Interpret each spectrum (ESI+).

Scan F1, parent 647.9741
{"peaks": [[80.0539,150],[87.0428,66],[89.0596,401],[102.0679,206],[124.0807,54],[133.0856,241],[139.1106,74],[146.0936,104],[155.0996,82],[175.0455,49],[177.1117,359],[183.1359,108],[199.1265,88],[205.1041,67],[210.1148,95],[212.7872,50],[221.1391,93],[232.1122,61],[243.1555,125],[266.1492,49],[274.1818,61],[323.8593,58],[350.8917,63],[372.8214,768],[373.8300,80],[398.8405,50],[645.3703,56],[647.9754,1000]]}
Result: Likely inorganic or metal-containing ion. A better scan would help confirm this. Retention 4.7 min.

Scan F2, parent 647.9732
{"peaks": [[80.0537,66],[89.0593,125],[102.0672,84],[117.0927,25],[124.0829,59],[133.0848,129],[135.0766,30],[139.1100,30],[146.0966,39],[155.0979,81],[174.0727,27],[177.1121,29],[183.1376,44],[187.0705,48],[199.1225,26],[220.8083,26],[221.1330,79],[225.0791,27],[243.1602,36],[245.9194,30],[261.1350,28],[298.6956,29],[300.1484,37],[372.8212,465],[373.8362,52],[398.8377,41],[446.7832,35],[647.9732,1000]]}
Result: Likely inorganic or metal-containing ion. A better scan would help confirm this. Retention 4.7 min.

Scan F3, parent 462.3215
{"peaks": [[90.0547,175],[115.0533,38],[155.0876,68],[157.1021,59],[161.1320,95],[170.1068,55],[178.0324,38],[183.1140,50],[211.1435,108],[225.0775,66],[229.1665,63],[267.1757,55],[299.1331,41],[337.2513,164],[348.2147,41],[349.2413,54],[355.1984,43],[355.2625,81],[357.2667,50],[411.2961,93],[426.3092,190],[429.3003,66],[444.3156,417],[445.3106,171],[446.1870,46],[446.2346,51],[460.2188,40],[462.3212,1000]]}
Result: Ion formula probably C27H44NO5+. Retention 4.7 min.

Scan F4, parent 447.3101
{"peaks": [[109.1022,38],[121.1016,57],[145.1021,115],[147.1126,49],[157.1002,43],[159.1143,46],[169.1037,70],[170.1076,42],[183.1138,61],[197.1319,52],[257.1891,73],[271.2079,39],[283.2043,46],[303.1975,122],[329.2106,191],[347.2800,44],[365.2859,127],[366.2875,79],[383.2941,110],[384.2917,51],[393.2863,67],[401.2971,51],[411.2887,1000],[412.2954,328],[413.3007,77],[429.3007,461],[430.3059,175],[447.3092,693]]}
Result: The ion is C27H43O5+. A better scan would help confirm this. Retention 4.8 min.
Peaks: 447.3092: precursor; 412.2954: C27H40O3+•; 411.2887: C27H39O3+ (loss of 2 H2O); 383.2941: C26H39O2+ (loss of CH2O2 + H2O); 329.2106: C21H29O3+ (loss of C6H14O2); 283.2043: C20H27O+ (loss of C7H16O4); 257.1891: C18H25O+ (loss of C9H18O4); 197.1319: C15H17+; 157.1002: C12H13+; 121.1016: C9H13+
Candidates for C27H42O5 [M+H]+, with the chance of each: CC(CCC(=O)O)C1CCC2(C)C3C(=O)CC4C(C)(C)C(O)CCC4(C)C3C(=O)CC12C (0.15); something else (0.85)

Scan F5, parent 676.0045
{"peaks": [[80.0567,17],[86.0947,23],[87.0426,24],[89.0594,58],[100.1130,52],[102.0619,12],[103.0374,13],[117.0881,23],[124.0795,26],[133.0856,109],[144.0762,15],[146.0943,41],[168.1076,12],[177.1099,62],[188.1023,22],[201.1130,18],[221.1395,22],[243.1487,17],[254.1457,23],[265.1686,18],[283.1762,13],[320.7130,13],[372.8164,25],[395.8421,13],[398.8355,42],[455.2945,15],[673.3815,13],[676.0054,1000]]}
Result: Low-mass fragments fit 144.0762 C5H10N3O2+, 133.0856 C6H13O3+, 89.0594 C4H9O2+. Commonly read as 133.0856 (polyethylene glycol unit), 89.0594 (polyethylene glycol unit), though other structures fit. No confident formula. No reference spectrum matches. Retention 4.8 min.

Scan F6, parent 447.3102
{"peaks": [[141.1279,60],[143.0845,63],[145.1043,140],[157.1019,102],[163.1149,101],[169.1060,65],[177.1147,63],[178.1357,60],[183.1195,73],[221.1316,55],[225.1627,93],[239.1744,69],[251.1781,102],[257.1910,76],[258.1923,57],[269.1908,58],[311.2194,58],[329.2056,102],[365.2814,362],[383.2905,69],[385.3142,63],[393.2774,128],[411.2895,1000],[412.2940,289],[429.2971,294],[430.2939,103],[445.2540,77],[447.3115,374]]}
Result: Ion C27H43O5+, likely [M+H]+ of C27H42O5; structure open. Retention 4.8 min.

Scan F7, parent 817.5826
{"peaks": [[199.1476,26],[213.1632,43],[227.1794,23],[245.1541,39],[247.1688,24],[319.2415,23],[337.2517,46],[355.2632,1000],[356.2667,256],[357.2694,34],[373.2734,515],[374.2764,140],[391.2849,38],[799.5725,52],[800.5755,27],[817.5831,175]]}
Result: The ion is C48H81O10+. Retention 4.8 min.

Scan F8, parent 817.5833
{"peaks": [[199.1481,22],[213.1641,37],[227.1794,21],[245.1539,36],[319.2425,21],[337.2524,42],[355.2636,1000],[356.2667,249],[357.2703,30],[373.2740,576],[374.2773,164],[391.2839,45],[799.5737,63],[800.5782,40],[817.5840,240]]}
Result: The ion is C48H81O10+. Retention 4.8 min.

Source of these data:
Organism: Homo sapiens
Mass spectrometer: maXis impact HD
Study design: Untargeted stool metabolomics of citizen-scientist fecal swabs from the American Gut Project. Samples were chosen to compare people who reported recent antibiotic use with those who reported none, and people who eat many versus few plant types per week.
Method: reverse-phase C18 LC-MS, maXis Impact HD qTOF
Extract: 90% ethanol-water
Material: stool (fecal swab)
Project: American Gut Phase 1 - Metabolomics
Tags: human, stool, fecal, metabolome
